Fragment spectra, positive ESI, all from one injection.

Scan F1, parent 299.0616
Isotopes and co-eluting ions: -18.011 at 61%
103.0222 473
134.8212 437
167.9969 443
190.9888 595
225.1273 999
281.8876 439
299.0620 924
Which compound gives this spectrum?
Ion formula probably C20H12OP+. Possibly formed in the source. Much of the strong signal is not assigned to this ion. Observed at 1370 s. CE 23.

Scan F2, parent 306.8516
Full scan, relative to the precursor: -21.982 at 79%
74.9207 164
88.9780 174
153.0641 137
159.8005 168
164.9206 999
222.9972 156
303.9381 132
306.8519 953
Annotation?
Reads as inorganic or metal-containing ion. Estimated probability 0.65. Observed at 1370 s. CE 23.

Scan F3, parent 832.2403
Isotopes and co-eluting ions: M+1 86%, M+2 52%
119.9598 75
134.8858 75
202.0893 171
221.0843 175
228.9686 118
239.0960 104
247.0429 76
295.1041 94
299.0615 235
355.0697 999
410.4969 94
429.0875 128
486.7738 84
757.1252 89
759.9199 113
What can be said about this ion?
Reads as siloxane background ion. A better scan would help confirm this. Estimated probability 0.93. Observed at 1372 s. CE 23.

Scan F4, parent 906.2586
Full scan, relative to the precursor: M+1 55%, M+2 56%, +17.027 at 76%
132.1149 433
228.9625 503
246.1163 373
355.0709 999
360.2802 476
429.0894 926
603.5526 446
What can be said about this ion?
Reads as siloxane background ion. A better scan would help confirm this. Estimated probability 0.93. Observed at 1372 s. CE 23.

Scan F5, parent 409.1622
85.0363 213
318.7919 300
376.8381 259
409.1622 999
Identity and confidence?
Ion formula probably C22H26NaO6+. This ion alone may not settle the call. Observed at 1373 s. CE 23.

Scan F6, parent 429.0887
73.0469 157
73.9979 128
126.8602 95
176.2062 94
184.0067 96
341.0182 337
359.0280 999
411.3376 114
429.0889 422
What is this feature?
Reads as siloxane background ion. Estimated probability 0.95. Observed at 1374 s. CE 23.

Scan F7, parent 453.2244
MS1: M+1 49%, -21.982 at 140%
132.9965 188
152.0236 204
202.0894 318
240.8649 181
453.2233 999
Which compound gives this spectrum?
Ion formula probably C25H34NaO6+. This ion alone may not settle the call. Observed at 1375 s. CE 23.

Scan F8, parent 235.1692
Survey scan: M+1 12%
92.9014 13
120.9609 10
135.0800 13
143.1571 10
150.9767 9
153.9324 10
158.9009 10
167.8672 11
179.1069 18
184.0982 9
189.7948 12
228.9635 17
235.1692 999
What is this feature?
Composition C15H23O2+; not identified further. Observed at 1375 s. CE 23.

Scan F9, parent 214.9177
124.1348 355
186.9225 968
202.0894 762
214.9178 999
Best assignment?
Ion formula probably C5HClNaO4S+. A better scan would help confirm this. Observed at 1375 s. CE 23.

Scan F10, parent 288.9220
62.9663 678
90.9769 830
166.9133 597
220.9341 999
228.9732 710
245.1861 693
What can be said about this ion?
Reads as inorganic or metal-containing ion. Estimated probability 0.65. Observed at 1376 s. CE 23.

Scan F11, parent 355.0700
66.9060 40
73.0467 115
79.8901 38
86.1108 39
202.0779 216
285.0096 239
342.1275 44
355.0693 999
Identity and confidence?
Reads as siloxane background ion. Estimated probability 0.95. Observed at 1377 s. CE 23.

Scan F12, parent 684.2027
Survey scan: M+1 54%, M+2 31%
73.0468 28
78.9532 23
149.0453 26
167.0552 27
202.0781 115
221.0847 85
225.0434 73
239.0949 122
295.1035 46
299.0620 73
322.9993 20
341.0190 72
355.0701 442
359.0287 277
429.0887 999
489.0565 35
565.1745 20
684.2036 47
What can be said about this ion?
Reads as siloxane background ion. Estimated probability 0.95. Observed at 1378 s. CE 23.

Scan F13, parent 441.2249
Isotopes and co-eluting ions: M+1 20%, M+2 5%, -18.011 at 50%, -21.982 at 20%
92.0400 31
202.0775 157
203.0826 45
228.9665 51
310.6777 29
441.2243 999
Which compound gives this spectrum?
Unknown. Observed at 1378 s. CE 23.

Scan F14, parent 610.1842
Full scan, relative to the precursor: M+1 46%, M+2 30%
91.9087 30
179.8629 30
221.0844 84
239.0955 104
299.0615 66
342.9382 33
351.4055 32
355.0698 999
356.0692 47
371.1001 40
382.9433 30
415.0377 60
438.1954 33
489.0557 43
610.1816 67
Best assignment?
Reads as siloxane background ion. Estimated probability 0.95. Observed at 1379 s. CE 23.

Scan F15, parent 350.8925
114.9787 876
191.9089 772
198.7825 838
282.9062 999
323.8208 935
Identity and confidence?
Reads as inorganic or metal-containing ion. Estimated probability 0.65. Observed at 1379 s. CE 23.

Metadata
Species: Homo sapiens
MS platform: Thermo Orbitrap Exploris 240
Preparation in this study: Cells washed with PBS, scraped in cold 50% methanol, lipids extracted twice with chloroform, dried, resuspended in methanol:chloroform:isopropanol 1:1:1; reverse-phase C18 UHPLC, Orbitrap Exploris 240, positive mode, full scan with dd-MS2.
Sample metadata: treatment: HCMV infection (TB40/E-GFP); material: cultured fibroblast cells; strain: HFF-hTERT fibroblasts; time: 72 hours post infection; chromatography: Reversed phase; Phenomenex Kinetex C18 (100 x 2.1mm,2.6um)
Title: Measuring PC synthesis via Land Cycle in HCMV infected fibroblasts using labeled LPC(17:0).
